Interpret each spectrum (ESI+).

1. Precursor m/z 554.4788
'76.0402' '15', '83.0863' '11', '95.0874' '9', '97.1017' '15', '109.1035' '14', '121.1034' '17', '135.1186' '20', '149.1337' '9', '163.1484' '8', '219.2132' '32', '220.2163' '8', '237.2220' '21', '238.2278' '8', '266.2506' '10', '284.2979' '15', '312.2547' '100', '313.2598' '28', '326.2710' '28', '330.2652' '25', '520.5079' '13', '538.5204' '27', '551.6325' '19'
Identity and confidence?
[M+H]+ of C33H63NO5; a weak lead is CC(C)CCCCCCCCCCCC(=O)OC(CCCCCCCCCCC(C)C)CC(=O)NCC(=O)O or something close to it. Likely class: Carboxylic acids and derivatives. Retention time: 608 s.
Possible structures for C33H63NO5 [M+H]+ (probability): 10% CC(C)CCCCCCCCCCCC(=O)OC(CCCCCCCCCCC(C)C)CC(=O)NCC(=O)O; 8% Topostin B-553, CCCCCCCCCCCCCC(CC(=O)NCC(=O)O)OC(=O)CCCCCCCCCCCC(C)C; 82% none of these
Peak formulas, by exact mass: 76.0402 C2H6NO2+; 83.0863 C6H11+; 95.0874 C7H11+; 97.1017 C7H13+; 109.1035 C8H13+; 121.1034 C9H13+; 135.1186 C10H15+; 149.1337 C11H17+; 163.1484 C12H19+; 219.2132 C16H27+; 237.2220 C16H29O+; 266.2506 C17H32NO+; 284.2979 C18H38NO+; 312.2547 C18H34NO3+; 326.2710 C19H36NO3+; 330.2652 C18H36NO4+

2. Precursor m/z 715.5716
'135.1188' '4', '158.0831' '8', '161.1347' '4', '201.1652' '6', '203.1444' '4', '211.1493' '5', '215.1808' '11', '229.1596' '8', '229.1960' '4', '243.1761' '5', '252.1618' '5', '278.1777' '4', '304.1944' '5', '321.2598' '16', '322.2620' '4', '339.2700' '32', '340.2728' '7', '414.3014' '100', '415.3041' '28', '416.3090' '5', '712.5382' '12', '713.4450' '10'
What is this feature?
Ion formula C44H76NO6+; adduct and structure open. Likely class: Steroids and steroid derivatives. The selected precursor is its M+1 isotope peak. Retention time: 614 s.

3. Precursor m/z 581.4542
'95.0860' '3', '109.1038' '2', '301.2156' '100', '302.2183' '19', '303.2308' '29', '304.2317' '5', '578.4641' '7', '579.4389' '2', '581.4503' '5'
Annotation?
Likely formula C36H62O4 ([M+Na]+, ion C36H62NaO4+). Likely class: Fatty Acyls. Retention time: 615 s.
Possible structures for C36H62O4 [M+Na]+ (probability): 23% FAHFA 18:2/18:2, CCCCCC=CCC=CCCCCCCCC(=O)OC(C=CCC=CCCCCC)CCCCCCC(=O)O; 11% CCCCCC=CCC=CCCCCCCCC(=O)OC(C=CC=CCCCCCCCC(=O)O)CCCCC; 66% none of these
Peak formulas, by exact mass: 301.2156 C18H30NaO2+; 303.2308 C18H32NaO2+

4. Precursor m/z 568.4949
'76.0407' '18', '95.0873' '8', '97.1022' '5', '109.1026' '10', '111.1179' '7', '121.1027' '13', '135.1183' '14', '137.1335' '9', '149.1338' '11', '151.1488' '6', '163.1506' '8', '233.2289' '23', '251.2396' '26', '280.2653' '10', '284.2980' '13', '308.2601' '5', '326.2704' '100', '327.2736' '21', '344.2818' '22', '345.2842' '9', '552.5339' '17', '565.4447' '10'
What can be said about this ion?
[M+H]+ of C34H65NO5; a weak lead is CC(C)CCCCCCCCCCCC(=O)OC(CCCCCCCCCCCC(C)C)CC(=O)NCC(=O)O or something close to it. Likely class: Carboxylic acids and derivatives. Retention time: 622 s.
Possible structures for C34H65NO5 [M+H]+ (probability): 41% CC(C)CCCCCCCCCCCC(=O)OC(CCCCCCCCCCCC(C)C)CC(=O)NCC(=O)O; 59% none of these
Peak formulas, by exact mass: 76.0407 C2H6NO2+; 95.0873 C7H11+; 97.1022 C7H13+; 109.1026 C8H13+; 111.1179 C8H15+; 121.1027 C9H13+; 135.1183 C10H15+; 137.1335 C10H17+; 149.1338 C11H17+; 151.1488 C11H19+; 163.1506 C12H19+; 233.2289 C17H29+; 251.2396 C17H31O+; 280.2653 C18H34NO+; 284.2980 C18H38NO+; 308.2601 C19H34NO2+; 326.2704 C19H36NO3+; 344.2818 C19H38NO4+

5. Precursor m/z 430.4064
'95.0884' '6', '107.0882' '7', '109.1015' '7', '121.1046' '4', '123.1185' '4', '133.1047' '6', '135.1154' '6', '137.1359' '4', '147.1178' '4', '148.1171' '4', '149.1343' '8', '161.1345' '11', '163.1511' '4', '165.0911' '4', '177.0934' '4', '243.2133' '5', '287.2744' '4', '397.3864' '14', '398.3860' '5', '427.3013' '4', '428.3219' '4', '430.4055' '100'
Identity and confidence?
Tentative composition C29H52NO+. Retention time: 634 s.

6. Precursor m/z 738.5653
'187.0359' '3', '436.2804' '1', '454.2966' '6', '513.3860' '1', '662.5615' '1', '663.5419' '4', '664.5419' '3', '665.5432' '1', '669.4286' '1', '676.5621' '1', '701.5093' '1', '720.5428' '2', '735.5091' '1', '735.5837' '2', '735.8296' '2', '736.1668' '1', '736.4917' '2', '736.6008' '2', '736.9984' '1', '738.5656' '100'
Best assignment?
[M+Na]+ of C44H77NO6; a weak lead is CCCCCCCCCCCCCCCCCC(=O)OC1CCC2(C)C(CCC3C2CC(O)C2(C)C(C(C)CCC(=O)NCC(=O)O)CCC32)C1 or something close to it. Another ion of the same compound would help confirm this. Retention time: 643 s.
Peak formulas, by exact mass: 454.2966 C26H41NNaO4+; 662.5615 C44H72NO3+; 664.5419 C43H70NO4+; 676.5621 C41H74NO6+; 738.5656 C44H77NNaO6+ precursor

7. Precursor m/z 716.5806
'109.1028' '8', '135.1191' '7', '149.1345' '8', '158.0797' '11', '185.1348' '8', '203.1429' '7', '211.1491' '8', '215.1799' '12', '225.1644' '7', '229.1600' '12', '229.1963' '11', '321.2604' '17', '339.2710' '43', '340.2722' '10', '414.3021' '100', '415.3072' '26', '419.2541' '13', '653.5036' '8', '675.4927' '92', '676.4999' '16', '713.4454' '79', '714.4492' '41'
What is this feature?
[M+H]+ of C44H77NO6; a weak lead is CCCCCCCCCCCCCCCCCC(=O)OC1CCC2(C)C(CCC3C2CC(O)C2(C)C(C(C)CCC(=O)NCC(=O)O)CCC32)C1 or something close to it. Much of the strong signal is not assigned to this ion. Retention time: 647 s.

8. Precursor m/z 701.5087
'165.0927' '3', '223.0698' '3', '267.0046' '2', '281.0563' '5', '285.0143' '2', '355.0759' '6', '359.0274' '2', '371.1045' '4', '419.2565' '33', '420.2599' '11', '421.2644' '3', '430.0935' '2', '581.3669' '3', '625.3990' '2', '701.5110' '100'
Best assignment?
Tentative composition C44H70NaO5+. A better scan would help confirm this. Retention time: 649 s.
Peak formulas, by exact mass: 165.0927 C10H13O2+; 419.2565 C26H36NaO3+; 701.5110 C44H70NaO5+ precursor

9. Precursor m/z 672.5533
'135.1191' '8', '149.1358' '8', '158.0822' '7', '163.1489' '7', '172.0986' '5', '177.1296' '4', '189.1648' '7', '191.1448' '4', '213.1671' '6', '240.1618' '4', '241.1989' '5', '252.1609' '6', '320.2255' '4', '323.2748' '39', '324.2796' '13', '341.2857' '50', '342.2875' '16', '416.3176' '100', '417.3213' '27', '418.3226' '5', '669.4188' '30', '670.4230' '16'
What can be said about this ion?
[M+H]+ of C42H73NO5; a weak lead is CCCCCCCCCCCCCCCC(=O)OC1CCC2(C)C(CCC3C2CCC2(C)C(C(C)CCC(=O)NCC(=O)O)CCC32)C1 or something close to it. Likely class: Steroids and steroid derivatives. Retention time: 661 s.
Possible structures for C42H73NO5 [M+H]+ (probability): 54% CCCCCCCCCCCCCCCC(=O)OC1CCC2(C)C(CCC3C2CCC2(C)C(C(C)CCC(=O)NCC(=O)O)CCC32)C1; 3% CCCCCCCCCCCCCCCC(=O)OC1CC2C(CCC3CCCCC32C)C2CCC(C(C)CCC(=O)NCC(=O)O)C12C (in silico); 3% CCCCCCCCCCCCCCCC(=O)OC1CC2CCCCC2(C)C2CCC3(C)C(C(C)CCC(=O)NCC(=O)O)CCC3C12 (in silico); 40% none of these
Peak formulas, by exact mass: 135.1191 C10H15+; 158.0822 C7H12NO3+; 163.1489 C12H19+; 172.0986 C8H14NO3+; 177.1296 C12H17O+; 189.1648 C14H21+; 213.1671 C16H21+; 240.1618 C13H22NO3+; 241.1989 C18H25+; 252.1609 C14H22NO3+; 323.2748 C24H35+; 341.2857 C24H37O+; 416.3176 C26H42NO3+

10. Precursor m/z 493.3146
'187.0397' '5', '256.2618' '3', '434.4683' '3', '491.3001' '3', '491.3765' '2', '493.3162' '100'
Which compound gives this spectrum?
Ion formula C26H46NaO7+; adduct and structure open. Another ion of the same compound would help confirm this. Retention time: 679 s.

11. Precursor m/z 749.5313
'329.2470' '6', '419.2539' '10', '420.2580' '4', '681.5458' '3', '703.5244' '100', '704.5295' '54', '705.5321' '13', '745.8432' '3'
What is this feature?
Candidate ion formulas, none certain: C42H73N2O9+ 0.20. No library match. Retention time: 683 s.

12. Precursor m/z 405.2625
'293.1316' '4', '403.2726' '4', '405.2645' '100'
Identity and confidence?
Tentative composition C22H38NaO5+. A better scan would help confirm this. Retention time: 695 s.

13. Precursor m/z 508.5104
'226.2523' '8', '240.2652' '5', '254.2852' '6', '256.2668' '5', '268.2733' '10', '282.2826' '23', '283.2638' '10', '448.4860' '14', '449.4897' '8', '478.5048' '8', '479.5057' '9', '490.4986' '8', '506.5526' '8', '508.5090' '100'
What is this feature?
Tentative composition C33H66NO2+. Retention time: 715 s.

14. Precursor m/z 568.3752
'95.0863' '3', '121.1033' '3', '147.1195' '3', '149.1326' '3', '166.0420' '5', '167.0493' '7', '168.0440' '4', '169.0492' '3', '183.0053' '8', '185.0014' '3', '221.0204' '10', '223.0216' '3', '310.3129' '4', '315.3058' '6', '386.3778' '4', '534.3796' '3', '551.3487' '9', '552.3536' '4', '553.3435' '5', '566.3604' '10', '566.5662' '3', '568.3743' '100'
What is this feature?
Losses from the precursor: NH3 to 551.3487. By mass alone: 121.1033 C9H13+, 95.0863 C7H11+. Candidate ion formulas, none certain: C31H51N3NaO5+ 0.10. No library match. Retention time: 718 s.

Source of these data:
Organism or sample type: Homo sapiens
Mass spectrometer: maXis
Preparation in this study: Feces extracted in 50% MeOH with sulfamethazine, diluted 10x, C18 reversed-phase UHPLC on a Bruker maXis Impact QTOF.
Method: C18 RP-UHPLC, Bruker maXis Impact
Material: feces
Extract: 50% methanol
Treatment: no buffer
Clinical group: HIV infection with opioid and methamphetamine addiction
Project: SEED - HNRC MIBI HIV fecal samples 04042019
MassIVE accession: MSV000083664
